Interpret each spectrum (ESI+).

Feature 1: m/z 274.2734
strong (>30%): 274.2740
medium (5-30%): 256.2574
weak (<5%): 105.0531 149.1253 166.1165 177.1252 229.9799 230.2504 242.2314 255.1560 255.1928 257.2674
Ion formula probably C16H36NO2+. tR 283 s.

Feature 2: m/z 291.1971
strong (>30%): 273.1866 [C15H29O2S+ (H2O lost)]
medium (5-30%): 274.1938 291.1991 [precursor]
weak (<5%): 109.1001 [C8H13+ (C7H18O3S lost)] 121.1035 163.1517 189.1599 191.1853 210.1948 245.1883 289.2892
C15H31O3S+; most likely C15H30O3S as [M+H]+. No structure assigned. (p = 0.75). tR 283 s.

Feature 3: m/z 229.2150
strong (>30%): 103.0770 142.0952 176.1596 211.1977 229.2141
Ion formula probably C14H29O2+. Much of the strong signal is not assigned to this ion. tR 285 s.

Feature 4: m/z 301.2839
strong (>30%): 240.2314 [C15H30NO+ (C2H7NO lost)] 301.2837 [precursor]
medium (5-30%): 241.2351
[M+H]+ of C17H36N2O2; probably lauramidopropyl dimethylamine oxide, CCCCCCCCCCCC(=O)NCCC[N+](C)(C)[O-] or a near isomer. Likely class: Fatty Acyls. (p = 0.76). tR 286 s.
Chance of each structure for C17H36N2O2 [M+H]+: lauramidopropyl dimethylamine oxide, CCCCCCCCCCCC(=O)NCCC[N+](C)(C)[O-] (76%) | something else (24%)

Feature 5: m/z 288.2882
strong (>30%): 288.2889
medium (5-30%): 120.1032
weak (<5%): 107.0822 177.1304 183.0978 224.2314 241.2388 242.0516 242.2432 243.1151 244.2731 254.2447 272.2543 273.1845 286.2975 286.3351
Ion formula probably C17H38NO2+. A better scan would help confirm this. tR 286 s.

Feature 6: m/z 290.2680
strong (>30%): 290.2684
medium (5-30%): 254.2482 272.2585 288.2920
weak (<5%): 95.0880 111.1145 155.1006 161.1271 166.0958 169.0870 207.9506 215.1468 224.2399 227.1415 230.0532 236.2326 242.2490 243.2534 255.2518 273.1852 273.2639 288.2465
Ion formula probably C16H36NO3+. tR 287 s.

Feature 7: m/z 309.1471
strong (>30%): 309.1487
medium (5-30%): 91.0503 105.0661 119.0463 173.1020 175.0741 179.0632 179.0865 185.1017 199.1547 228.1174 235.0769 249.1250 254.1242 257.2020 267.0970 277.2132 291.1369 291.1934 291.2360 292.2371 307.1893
Ion formula probably C20H21O3+. A better scan would help confirm this. tR 289 s.

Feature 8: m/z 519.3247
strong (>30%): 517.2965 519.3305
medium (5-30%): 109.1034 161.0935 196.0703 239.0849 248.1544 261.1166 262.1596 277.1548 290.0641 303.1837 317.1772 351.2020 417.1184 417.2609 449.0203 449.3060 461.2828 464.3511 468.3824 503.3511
Ion formula probably C28H48NaO7+. A better scan would help confirm this. tR 289 s.

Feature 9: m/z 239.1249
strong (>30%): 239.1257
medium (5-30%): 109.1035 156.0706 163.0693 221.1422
Ion formula probably C11H20NaO4+. A better scan would help confirm this. tR 290 s.

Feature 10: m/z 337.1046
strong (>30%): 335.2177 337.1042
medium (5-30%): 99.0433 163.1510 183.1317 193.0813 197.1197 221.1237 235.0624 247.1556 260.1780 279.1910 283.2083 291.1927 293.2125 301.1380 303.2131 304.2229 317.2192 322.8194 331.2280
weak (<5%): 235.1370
Ion formula probably C18H18NaO5+. Another ion of the same compound would help confirm this. tR 290 s.

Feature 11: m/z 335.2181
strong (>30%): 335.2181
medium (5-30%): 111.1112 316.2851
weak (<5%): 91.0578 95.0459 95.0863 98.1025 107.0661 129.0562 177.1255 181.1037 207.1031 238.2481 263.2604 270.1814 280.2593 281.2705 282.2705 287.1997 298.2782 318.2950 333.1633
Ion formula probably C18H32NaO4+. tR 292 s.

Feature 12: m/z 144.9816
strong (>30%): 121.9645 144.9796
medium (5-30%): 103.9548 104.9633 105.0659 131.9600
Likely inorganic or metal-containing ion. (p = 0.80). tR 294 s.

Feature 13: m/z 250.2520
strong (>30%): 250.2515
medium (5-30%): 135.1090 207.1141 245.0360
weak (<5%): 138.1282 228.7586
Ion formula probably C17H32N+. A better scan would help confirm this. tR 294 s.

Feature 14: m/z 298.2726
strong (>30%): 280.2653 [C18H34NO+ (H2O lost)] 298.2742 [precursor]
medium (5-30%): 94.0639 [C6H8N+] 113.0629 123.0801 [C8H11O+ (C10H25NO lost)] 126.9874 127.1054 139.1017 150.1377 182.1942 196.2029 197.1894 [C13H25O+ (C5H11NO lost)] 213.0370 235.0867 249.2411 250.2570 257.2457 [C16H33O2+ (C2H3N lost)] 260.2284 262.2547 278.2468 279.2289 281.2676
A weak lead: SPB 18:2;O2, C18H35NO2, [M+H]+. (p = 0.58). tR 294 s.

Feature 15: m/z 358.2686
strong (>30%): 159.0776 254.2461 [C16H32NO+ (C2H4N2O3 lost)] 341.2410 [C18H33N2O4+ (NH3 lost)]
medium (5-30%): 96.0895 109.0922 113.0716 [C5H9N2O+] 115.0871 [C5H11N2O+] 176.0997 183.1762 195.1268 197.1984 200.1964 239.1635 [C14H23O3+ (C4H13N3O lost)] 255.2461 297.2522 [C17H33N2O2+ (CH3NO2 lost)] 315.1747 342.2523
weak (<5%): 95.0796 117.0706 [C9H9+] 286.1845 287.2806 292.1886
C18H36N3O4+; most likely C18H35N3O4 as [M+H]+. No structure assigned. Likely class: Carboxylic acids and derivatives. (p = 0.82). tR 296 s.

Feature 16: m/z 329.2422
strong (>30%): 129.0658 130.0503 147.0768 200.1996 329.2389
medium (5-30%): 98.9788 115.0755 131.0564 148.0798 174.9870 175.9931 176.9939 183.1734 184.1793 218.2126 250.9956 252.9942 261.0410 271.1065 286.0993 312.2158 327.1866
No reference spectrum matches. Formula: undetermined. Mass differences fit NH3 to 312.2158, C5H7NO3 to 200.1996. Fragments with one fitting formula: 130.0503 C5H8NO3+. tR 297 s.

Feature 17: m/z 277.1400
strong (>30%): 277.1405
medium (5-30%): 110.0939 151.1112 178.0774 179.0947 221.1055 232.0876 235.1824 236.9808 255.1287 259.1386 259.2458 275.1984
Ion formula probably C14H22NaO4+. A better scan would help confirm this. tR 298 s.

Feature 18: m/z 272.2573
strong (>30%): 254.2455 [C16H32NO+ (H2O lost)]
medium (5-30%): 224.2330 255.2492 272.2545
weak (<5%): 236.2376
A weak lead: SPB 16:1;O2, C16H33NO2, [M+H]+. (p = 0.50). tR 299 s.

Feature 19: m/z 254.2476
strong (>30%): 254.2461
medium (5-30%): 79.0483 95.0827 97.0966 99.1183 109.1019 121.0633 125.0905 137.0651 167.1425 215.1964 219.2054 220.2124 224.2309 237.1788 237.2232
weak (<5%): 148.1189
Ion formula probably C16H32NO+. tR 300 s.

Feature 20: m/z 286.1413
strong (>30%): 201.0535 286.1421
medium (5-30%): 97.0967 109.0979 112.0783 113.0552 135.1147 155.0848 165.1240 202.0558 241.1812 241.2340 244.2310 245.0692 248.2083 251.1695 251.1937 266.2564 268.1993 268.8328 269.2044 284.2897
Ion formula C17H20NO3+; adduct and structure open. A better scan would help confirm this. Much of the strong signal is not assigned to this ion. tR 300 s.

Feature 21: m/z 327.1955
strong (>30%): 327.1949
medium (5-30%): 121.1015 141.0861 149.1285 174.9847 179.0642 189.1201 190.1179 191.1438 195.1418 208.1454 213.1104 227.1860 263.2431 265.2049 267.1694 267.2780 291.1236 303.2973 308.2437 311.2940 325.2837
Ion formula probably C16H32NaO3S+. Another ion of the same compound would help confirm this. tR 300 s.

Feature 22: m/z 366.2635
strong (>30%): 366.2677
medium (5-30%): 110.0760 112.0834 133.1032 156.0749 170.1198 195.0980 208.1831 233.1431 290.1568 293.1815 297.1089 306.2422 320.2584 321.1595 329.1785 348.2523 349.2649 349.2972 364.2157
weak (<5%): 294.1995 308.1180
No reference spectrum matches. Formula: undetermined. Mass differences fit H2O to 348.2523, CH2O2 to 320.2584, C2H4O2 to 306.2422. tR 302 s.

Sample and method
Organism or sample type: Homo sapiens
MS platform: maXis
Preparation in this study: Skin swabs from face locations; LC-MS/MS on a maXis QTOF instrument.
Material: facial skin swab
Time: day 14, 84 hours after use
Treatment: Colgate facial cleanser
Study: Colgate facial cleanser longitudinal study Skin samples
